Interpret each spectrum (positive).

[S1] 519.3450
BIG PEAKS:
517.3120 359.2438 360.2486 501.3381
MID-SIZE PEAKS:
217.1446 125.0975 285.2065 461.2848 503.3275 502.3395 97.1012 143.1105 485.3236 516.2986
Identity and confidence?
Neutral losses: H2O to 501.3381. Low-mass fragments fit 125.0975 C8H13O+, 97.1012 C7H13+. Observed at 5.2 min.

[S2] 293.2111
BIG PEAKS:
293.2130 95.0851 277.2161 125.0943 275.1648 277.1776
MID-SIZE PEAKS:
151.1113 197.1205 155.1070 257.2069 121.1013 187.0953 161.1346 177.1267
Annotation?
Composition C18H29O3+; not identified further. Observed at 5.2 min.

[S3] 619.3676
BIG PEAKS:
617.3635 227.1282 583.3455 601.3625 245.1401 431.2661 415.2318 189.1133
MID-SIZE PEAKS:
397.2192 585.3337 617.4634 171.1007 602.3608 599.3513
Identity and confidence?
Neutral losses: H2O to 601.3625, 2 H2O to 583.3455. Observed at 5.2 min.

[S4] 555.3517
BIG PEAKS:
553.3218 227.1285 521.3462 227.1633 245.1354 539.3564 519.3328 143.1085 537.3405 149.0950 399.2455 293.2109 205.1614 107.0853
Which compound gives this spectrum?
Tentative composition C30H51O9+. Observed at 5.2 min.

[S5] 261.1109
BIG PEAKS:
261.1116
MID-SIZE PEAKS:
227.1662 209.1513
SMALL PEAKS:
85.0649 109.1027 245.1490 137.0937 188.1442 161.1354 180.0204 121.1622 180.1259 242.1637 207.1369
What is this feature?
Tentative composition C13H18NaO4+. This ion alone may not settle the call. Observed at 5.2 min.

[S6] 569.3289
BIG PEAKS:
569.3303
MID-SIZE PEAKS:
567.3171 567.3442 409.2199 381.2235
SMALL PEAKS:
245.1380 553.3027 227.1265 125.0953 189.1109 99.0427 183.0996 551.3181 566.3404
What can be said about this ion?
C28H50NaO10+; most likely C28H50O10 as [M+Na]+. No structure assigned. This ion alone may not settle the call. Observed at 5.3 min.
Peaks:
- 99.0427 C3H8NaO2+
- 125.0953 C8H13O+
- 183.0996 C8H16NaO3+
- 227.1265 C10H20NaO4+
- 381.2235 C19H34NaO6+
- 409.2199 C20H34NaO7+
- 551.3181 C28H48NaO9+ (H2O lost)
- 553.3027 C27H46NaO10+ (CH4 lost)
- 569.3303 C28H50NaO10+ (precursor)

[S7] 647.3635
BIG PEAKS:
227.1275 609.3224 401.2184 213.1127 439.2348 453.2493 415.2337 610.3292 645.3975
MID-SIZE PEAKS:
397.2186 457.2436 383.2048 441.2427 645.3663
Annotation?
Unassigned. Observed at 5.3 min.

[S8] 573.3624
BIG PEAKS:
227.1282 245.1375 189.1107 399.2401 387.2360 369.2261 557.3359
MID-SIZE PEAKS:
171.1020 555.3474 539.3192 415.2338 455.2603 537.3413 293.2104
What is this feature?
Neutral losses: 2 H2O to 537.3413. Observed at 5.4 min.

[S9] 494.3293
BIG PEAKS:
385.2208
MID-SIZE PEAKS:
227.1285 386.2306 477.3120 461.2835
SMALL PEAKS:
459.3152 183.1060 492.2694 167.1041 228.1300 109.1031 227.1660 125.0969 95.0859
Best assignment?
Low-mass fragments fit 95.0859 C7H11+. Observed at 5.5 min.

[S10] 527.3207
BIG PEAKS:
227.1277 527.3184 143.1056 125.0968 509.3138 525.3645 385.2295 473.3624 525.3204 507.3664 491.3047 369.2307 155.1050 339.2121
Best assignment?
Neutral losses: H2O to 509.3138. Observed at 5.6 min.

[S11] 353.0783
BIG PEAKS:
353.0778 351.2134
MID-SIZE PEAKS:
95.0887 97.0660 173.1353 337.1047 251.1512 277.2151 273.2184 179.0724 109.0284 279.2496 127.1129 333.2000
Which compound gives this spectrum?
Low-mass fragments fit 127.1129 C8H15O+, 97.0660 C6H9O+. Observed at 5.6 min.

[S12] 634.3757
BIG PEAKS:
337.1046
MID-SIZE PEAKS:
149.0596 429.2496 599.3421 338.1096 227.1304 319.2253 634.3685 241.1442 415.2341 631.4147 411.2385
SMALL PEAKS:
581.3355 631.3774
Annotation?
Composition C31H56NO12+; not identified further. Observed at 5.7 min.
Peaks:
- 149.0596 C9H9O2+
- 227.1304 C15H17NO+•
- 241.1442 C13H21O4+
- 319.2253 C20H31O3+
- 411.2385 C22H35O7+
- 415.2341 C21H35O8+
- 429.2496 C22H37O8+
- 581.3355 C31H49O10+ (2 H2O + NH3 lost)
- 599.3421 C31H51O11+ (H2O + NH3 lost)

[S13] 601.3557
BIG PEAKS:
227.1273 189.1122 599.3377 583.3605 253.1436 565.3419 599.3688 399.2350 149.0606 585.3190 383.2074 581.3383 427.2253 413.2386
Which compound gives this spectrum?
Unassigned. Observed at 5.7 min.

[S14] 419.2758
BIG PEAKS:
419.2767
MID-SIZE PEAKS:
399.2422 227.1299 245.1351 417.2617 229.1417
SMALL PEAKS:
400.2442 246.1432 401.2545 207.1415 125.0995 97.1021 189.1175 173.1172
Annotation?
Low-mass fragments fit 97.1021 C7H13+. Observed at 5.7 min.

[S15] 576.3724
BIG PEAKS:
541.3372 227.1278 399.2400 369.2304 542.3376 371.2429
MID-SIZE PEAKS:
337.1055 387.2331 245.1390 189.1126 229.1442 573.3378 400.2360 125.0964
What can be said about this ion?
Neutral losses: H2O + NH3 to 541.3372. Observed at 5.8 min.

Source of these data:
Organism listed for the study: Homo sapiens
Acquired on: maXis
Preparation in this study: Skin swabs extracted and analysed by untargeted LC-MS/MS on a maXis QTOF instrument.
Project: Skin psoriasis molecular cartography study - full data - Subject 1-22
